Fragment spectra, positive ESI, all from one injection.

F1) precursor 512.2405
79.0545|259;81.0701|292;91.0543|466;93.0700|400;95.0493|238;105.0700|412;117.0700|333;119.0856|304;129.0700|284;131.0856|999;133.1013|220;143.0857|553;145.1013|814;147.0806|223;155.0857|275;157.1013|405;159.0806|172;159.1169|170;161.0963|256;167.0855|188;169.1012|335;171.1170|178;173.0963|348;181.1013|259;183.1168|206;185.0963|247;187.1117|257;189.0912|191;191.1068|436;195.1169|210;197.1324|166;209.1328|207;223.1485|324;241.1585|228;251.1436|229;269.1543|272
By mass alone: 145.1013 C11H13+, 143.0857 C11H11+, 131.0856 C10H11+, 105.0700 C8H9+, 91.0543 C7H7+. Commonly read as 91.0543 (benzyl or tropylium), though other structures fit. Tentative formulas, best first: C25H39NO8P+ 0.50. Elutes at 506 s.

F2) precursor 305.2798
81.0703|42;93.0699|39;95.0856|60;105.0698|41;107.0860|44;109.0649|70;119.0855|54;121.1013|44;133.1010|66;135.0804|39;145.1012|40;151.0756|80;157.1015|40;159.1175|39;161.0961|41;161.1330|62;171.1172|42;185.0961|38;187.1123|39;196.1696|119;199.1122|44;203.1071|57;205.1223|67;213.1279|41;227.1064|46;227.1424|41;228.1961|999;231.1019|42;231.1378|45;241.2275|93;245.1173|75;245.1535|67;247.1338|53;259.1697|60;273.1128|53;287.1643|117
By mass alone: 95.0856 C7H11+. Tentative formulas, best first: C16H37N2O3+ 0.18. Elutes at 506 s.

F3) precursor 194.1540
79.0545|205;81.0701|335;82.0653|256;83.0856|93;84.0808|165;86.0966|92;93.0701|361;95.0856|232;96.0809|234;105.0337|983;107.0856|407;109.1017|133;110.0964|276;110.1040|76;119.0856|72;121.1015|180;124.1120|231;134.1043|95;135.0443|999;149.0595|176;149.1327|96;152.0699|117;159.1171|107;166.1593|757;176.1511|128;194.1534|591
Precursor loses CO to 166.1593, H2O + NH3 to 159.1171. Best ion formula, uncertain: C12H20NO+. Confidence 0.81. Elutes at 489 s.

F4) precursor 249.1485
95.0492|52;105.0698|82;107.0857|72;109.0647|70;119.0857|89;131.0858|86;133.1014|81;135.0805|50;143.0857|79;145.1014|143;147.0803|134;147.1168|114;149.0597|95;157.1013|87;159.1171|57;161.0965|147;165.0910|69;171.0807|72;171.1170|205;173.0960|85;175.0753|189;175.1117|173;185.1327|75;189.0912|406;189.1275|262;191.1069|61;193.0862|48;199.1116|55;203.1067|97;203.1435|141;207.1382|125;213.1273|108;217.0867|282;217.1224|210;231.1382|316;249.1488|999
Precursor loses H2O to 231.1382, CH4O to 217.1224, CH2O2 to 203.1435, C2H4O2 to 189.1275. C15H21O3+; most likely C15H20O3 as [M+H]+. No structure assigned. Confidence 0.83. Elutes at 507 s.

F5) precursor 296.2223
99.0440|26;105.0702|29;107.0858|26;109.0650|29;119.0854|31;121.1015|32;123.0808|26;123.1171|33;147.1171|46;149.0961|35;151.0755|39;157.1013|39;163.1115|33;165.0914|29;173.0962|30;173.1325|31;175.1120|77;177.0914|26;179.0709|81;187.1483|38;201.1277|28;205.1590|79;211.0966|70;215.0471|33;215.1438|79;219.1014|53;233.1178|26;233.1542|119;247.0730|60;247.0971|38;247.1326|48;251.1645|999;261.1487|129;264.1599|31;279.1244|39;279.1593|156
Precursor loses C2H7N to 251.1645. C17H30NO3+; most likely C17H26O3 as [M+NH4]+. No structure assigned. Confidence 0.81. Elutes at 495 s.

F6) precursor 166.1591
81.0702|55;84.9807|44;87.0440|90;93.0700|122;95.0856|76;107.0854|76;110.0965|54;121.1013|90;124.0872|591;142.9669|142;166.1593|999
Precursor loses C2H7N to 121.1013, C3H9N to 107.0854. Best ion formula, uncertain: C11H20N+. May be an in-source fragment. Elutes at 490 s.

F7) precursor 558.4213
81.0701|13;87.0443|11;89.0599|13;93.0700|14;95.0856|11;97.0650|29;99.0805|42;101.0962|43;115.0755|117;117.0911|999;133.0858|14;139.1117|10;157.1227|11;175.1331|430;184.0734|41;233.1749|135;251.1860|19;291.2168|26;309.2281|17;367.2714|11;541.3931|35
Tentatively PPG (9), CC(O)COC(C)COC(C)COC(C)COC(C)COC(C)COC(C)COC(C)COC(C)CO (C27H56O10, [M+NH4]+). Class: Organooxygen compounds. Confidence 0.67. Elutes at 494 s.
Possible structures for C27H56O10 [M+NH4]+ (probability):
  67% PPG (9), CC(O)COC(C)COC(C)COC(C)COC(C)COC(C)COC(C)COC(C)COC(C)CO
  33% something else

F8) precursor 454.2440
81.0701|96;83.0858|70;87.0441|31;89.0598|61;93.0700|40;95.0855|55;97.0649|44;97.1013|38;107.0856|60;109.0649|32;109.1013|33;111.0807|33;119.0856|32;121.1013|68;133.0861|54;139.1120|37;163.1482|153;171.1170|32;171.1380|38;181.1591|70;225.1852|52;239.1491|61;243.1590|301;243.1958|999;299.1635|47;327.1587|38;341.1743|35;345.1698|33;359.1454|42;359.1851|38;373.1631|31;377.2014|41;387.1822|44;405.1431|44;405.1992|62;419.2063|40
Best ion formula, uncertain: C23H36NO8+. Confidence 0.81. Elutes at 500 s.

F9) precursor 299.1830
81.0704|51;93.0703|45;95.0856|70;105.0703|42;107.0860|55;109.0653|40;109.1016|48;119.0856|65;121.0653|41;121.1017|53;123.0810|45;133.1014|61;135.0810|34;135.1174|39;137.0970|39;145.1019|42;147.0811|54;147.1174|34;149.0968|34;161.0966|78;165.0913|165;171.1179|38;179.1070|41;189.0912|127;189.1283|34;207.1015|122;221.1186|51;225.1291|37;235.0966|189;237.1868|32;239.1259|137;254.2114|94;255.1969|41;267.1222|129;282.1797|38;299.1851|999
By mass alone: 133.1014 C10H13+, 121.1017 C9H13+, 119.0856 C9H11+, 107.0860 C8H11+, 95.0856 C7H11+. Elutes at 513 s.

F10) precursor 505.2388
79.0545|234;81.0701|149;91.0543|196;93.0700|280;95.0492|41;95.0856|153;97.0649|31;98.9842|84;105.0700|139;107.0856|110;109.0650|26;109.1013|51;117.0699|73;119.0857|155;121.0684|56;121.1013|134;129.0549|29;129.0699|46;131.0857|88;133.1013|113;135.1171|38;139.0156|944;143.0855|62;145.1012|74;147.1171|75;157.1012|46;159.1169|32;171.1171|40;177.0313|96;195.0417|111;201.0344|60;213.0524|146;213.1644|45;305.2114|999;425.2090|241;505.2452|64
By mass alone: 119.0857 C9H11+, 95.0856 C7H11+, 93.0700 C7H9+, 91.0543 C7H7+, 79.0545 C6H7+. Commonly read as 91.0543 (benzyl or tropylium), though other structures fit. Elutes at 516 s.

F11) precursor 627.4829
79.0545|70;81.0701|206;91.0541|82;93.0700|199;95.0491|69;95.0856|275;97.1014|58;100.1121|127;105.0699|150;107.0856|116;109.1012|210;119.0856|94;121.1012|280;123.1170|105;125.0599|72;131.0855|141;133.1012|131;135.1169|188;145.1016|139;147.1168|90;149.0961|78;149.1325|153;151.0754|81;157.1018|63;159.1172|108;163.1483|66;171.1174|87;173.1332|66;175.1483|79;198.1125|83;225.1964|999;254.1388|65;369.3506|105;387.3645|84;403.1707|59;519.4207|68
C36H67O8+; most likely C36H66O8 as [M+H]+. No structure assigned. A better scan would help confirm this. Confidence 0.78. Elutes at 505 s.

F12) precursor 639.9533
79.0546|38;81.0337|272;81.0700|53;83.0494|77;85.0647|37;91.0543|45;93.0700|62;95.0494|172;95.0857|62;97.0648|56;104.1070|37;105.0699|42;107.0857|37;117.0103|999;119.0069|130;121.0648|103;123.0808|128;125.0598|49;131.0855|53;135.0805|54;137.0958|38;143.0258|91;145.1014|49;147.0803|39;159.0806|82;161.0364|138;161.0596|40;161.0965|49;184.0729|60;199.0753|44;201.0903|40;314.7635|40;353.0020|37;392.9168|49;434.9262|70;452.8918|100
By mass alone: 123.0808 C8H11O+, 121.0648 C8H9O+, 95.0494 C6H7O+, 83.0494 C5H7O+, 81.0337 C5H5O+. Elutes at 511 s.

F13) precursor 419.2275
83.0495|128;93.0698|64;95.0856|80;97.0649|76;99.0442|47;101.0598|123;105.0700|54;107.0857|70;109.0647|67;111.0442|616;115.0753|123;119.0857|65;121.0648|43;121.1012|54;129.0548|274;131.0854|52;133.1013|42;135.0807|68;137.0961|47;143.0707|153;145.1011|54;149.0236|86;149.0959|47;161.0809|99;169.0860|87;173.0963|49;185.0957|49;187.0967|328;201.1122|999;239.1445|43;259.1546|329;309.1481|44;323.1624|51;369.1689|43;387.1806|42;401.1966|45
[M+H]+ of C20H34O9; probably (AA-BD)2 linear, O=C(O)CCCCC(=O)OCCCCOC(=O)CCCCC(=O)OCCCCO or a near isomer. Confidence 0.80. Elutes at 495 s.

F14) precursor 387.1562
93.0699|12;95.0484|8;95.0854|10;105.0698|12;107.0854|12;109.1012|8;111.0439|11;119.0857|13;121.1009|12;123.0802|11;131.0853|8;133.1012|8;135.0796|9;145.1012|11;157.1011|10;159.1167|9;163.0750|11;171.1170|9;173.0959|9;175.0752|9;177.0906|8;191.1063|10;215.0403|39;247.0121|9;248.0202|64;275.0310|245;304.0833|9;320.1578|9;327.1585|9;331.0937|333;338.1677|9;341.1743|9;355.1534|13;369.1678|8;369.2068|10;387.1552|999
Precursor loses C4H8 to 331.0937. Best ion formula, uncertain: C21H27N2OS2+. Confidence 0.54. Elutes at 498 s.

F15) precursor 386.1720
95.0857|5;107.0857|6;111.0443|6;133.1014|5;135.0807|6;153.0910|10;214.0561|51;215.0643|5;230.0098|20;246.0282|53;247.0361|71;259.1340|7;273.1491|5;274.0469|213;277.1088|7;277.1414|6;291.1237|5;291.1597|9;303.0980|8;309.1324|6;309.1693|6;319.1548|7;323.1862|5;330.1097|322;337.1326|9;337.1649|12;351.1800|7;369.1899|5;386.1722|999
Precursor loses C4H8 to 330.1097. Best ion formula, uncertain: C21H28N3S2+. Confidence 0.59. Elutes at 492 s.

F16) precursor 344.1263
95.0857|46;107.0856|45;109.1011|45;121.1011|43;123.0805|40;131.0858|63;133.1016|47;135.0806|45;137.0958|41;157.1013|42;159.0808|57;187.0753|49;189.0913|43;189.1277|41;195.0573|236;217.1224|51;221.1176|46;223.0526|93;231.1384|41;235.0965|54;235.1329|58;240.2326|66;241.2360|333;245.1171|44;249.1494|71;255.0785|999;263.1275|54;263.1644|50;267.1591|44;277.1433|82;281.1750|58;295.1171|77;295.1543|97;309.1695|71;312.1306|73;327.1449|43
Likely calcium adduct ion: CaC13H24N2O6+. Confidence 0.53. Elutes at 492 s.

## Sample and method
Source given for the study: Ocean Environmental Samples
Instrument: Q Exactive
Sample metadata: method: Q Exactive LC-MS
Dataset: 220420 PlumesBlooms EnvMetabOrbi
